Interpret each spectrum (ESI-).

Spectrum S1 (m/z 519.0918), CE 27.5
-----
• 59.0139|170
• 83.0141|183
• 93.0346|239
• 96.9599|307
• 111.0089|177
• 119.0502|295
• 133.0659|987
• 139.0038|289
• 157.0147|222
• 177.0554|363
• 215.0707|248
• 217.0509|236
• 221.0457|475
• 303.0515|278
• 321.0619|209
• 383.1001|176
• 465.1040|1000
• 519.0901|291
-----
By mass alone: 157.0147 C6H5O5-, 111.0089 C5H3O3-, 93.0346 C6H5O-, 83.0141 C4H3O2-, 59.0139 C2H3O2-. No formula scored well. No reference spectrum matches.

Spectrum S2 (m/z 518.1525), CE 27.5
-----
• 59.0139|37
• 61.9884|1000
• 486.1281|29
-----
Tentative formulas, best first: C32H25NO4P- (score 0.11, explains 100%). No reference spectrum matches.

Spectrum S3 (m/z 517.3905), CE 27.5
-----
• 59.0138|1000 C2H3O2-
• 517.3910|32 precursor
-----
Tentative composition C32H53O5-. (p = 0.83).

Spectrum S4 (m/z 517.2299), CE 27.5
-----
• 59.0139|932 C2H3O2-
• 71.0138|360 C3H3O2-
• 73.0295|159 C3H5O2-
• 83.0139|102 C4H3O2-
• 85.0296|211 C4H5O2-
• 87.0089|76 C3H3O3-
• 89.0246|97 C3H5O3-
• 101.0244|237 C4H5O3-
• 113.0247|135 C5H5O3-
• 119.0354|74 C4H7O4-
• 125.0245|45 C6H5O3-
• 187.0765|164 C12H11O2-
• 215.0719|42 C13H11O3-
• 257.0817|79 C15H13O4-
• 413.2160|66
• 431.2300|86 C21H35O9- (C3H2O3 lost)
• 473.1471|138
• 473.2401|1000 C23H37O10- (CO2 lost)
-----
C24H37O12-; most likely C24H38O12 as [M-H]-. No structure assigned. (p = 0.83).

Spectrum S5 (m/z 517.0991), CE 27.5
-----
• 77.0398|39
• 117.0345|181 C8H5O-
• 121.0294|35
• 161.0246|93 C9H5O3-
• 165.0192|36
• 269.0460|80 C15H9O5-
• 281.0455|140 C16H9O5-
• 282.0527|33
• 283.0615|845 C16H11O5-
• 293.0443|44
• 295.0615|123 C17H11O5-
• 311.0565|1000 C17H11O6-
• 314.0435|36
• 323.0564|179 C18H11O6-
• 341.0670|235 C18H13O7-
• 413.0894|74 C21H17O9-
• 431.0989|32
• 473.1092|304 C23H21O11- (CO2 lost)
-----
[M-H]- of C24H22O13; best candidate, uncertain: O=C(O)CC(=O)OCC1OC(c2c(O)cc(O)c3c(=O)cc(-c4ccc(O)cc4)oc23)C(O)C(O)C1O. (p = 0.59).
Chance of each structure for C24H22O13 [M-H]-: O=C(O)CC(=O)OCC1OC(c2c(O)cc(O)c3c(=O)cc(-c4ccc(O)cc4)oc23)C(O)C(O)C1O, p=0.59; something else, p=0.41

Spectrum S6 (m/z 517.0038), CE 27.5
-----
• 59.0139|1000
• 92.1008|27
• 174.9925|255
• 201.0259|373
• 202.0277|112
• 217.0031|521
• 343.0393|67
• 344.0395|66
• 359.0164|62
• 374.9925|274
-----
By mass alone: 59.0139 C2H3O2-. Tentative formulas, best first: C17H13N2O15S- (score 0.17, explains 87%). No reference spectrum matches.

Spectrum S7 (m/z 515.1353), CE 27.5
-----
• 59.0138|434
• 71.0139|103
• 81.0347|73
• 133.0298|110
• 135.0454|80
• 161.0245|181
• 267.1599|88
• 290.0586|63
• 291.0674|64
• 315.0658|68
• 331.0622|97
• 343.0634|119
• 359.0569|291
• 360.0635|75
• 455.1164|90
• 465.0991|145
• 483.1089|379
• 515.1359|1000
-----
Precursor loses CH4O to 483.1089. By mass alone: 81.0347 C5H5O-, 71.0139 C3H3O2-, 59.0138 C2H3O2-. No formula scored well. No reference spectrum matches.

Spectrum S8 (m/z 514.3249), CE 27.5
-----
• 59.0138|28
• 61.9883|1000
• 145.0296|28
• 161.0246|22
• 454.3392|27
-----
Tentative formulas, best first: C23H48NO11- (score 0.32, explains 86%). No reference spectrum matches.

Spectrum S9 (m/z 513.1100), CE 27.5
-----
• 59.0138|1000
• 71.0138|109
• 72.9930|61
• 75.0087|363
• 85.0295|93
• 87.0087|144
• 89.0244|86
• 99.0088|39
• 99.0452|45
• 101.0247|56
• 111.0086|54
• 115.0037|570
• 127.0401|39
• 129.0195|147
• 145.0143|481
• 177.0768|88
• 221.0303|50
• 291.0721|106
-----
Tentative formulas, best first: C18H25O17- (score 0.84, explains 100%); C19H29O12S2- (score 0.11, explains 100%). If C18H25O17-: fragments: 291.0721 C11H15O9-, 221.0303 C7H9O8-, 177.0768 C7H13O5-, 145.0143 C5H5O5-, 129.0195 C5H5O4-, 115.0037 C4H3O4-, 111.0086 C5H3O3-, 101.0247 C4H5O3-, 99.0452 C5H7O2-, 89.0244 C3H5O3-, 87.0087 C3H3O3-, 85.0295 C4H5O2-, 75.0087 C2H3O3-, 72.9930 C2HO3-, 71.0138 C3H3O2-, 59.0138 C2H3O2-. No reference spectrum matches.

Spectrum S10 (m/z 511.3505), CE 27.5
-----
• 59.0139|522 C2H3O2-
• 81.0346|56 C5H5O-
• 83.0503|180 C5H7O-
• 125.0720|22
• 207.1503|21
• 224.1768|31
• 225.1611|106 C12H21N2O2-
• 333.2322|31
• 433.3187|62 C24H41N4O3- (C2H6O3 lost)
• 451.3297|1000 C24H43N4O4- (C2H4O2 lost)
-----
Tentative composition C26H47N4O6-. Likely class: Lactams. (p = 0.85).

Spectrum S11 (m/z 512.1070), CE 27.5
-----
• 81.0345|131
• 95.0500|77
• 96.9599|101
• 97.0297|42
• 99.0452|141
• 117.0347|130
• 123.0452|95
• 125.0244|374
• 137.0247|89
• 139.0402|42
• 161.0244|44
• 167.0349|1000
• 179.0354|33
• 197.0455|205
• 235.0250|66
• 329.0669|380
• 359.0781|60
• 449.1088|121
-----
By mass alone: 125.0244 C6H5O3-, 123.0452 C7H7O2-, 99.0452 C5H7O2-, 95.0500 C6H7O-, 81.0345 C5H5O-. Tentative formulas, best first: C18H26NO14S- (score 0.29, explains 92%). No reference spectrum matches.

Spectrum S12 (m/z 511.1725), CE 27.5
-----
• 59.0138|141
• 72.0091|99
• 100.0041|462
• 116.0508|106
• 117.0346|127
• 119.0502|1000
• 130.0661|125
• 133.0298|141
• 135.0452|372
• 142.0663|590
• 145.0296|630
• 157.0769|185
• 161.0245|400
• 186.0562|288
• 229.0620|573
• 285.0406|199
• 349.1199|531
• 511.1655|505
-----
Precursor loses C6H10O5 to 349.1199. Tentative formulas, best first: C26H27N2O9- (score 0.65, explains 100%). Top candidate: [M-H]- of C26H28N2O9. If C26H27N2O9-: fragment formulas: 349.1199 C20H17N2O4-, 285.0406 C15H9O6-, 229.0620 C12H9N2O3-, 186.0562 C11H8NO2-, 161.0245 C9H5O3-, 157.0769 C10H9N2-, 145.0296 C9H5O2-, 142.0663 C10H8N-, 135.0452 C8H7O2-, 133.0298 C8H5O2-, 130.0661 C9H8N-, 119.0502 C8H7O-, 117.0346 C8H5O-, 116.0508 C8H6N-, 100.0041 C3H2NO3-, 72.0091 C2H2NO2-, 59.0138 C2H3O2-. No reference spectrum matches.

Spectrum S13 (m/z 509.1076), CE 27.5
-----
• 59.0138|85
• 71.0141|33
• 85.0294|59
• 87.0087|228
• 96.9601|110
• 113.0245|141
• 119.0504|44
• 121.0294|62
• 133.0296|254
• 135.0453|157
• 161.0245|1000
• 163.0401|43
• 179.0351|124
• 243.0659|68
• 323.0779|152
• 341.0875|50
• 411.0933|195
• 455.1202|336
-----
By mass alone: 113.0245 C5H5O3-, 87.0087 C3H3O3-, 85.0294 C4H5O2-, 59.0138 C2H3O2-. No formula scored well. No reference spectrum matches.

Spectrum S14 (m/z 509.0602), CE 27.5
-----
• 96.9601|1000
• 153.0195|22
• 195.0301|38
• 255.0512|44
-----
Tentative formulas, best first: C18H21O15S- (score 0.19, explains 95%). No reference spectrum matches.

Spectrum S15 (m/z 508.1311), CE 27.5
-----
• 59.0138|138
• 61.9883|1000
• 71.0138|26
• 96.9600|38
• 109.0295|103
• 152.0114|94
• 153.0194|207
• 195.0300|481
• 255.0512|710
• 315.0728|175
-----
Tentative formulas, best first: C19H26NO15- (score 0.87, explains 96%). If C19H26NO15-: main product ions: 315.0728 C13H15O9-, 255.0512 C11H11O7-, 195.0300 C9H7O5-, 153.0194 C7H5O4-, 109.0295 C6H5O2-, 59.0138 C2H3O2-. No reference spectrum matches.

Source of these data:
Species named by the depositors: Alsophila spinulosa
Instrument: Q Exactive
Data set: Reference metabolome of Alsophila spinulosa, several tissues, redundant spectra removed
